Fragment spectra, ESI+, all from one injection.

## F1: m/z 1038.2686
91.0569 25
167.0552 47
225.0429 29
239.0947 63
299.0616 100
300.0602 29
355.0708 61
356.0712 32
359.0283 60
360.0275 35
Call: Reads as siloxane background ion. Elutes at 11.6 min.

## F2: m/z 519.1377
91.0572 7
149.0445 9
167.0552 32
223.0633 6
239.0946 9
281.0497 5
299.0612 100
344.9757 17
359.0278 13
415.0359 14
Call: Reads as siloxane background ion. Elutes at 11.7 min.

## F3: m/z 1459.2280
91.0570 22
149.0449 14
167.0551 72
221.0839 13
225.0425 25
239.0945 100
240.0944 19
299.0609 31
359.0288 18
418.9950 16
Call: Reads as siloxane background ion. Elutes at 11.7 min.

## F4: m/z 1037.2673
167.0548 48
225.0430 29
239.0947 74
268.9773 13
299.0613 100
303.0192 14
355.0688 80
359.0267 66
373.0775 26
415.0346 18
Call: Reads as siloxane background ion. Elutes at 11.7 min.

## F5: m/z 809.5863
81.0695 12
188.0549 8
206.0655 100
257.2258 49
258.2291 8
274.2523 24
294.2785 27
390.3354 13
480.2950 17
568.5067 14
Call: Low-mass fragments fit 81.0695 C6H9+. Formula: undetermined. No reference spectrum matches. Elutes at 11.9 min.

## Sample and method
Organism or sample type: Ostreopsis
Mass spectrometer: LTQ Orbitrap Elite
Sample metadata: method: HCD 25 fragmentation; material: culture supernatant; extract: PPL solid phase extraction at pH 8
Dataset: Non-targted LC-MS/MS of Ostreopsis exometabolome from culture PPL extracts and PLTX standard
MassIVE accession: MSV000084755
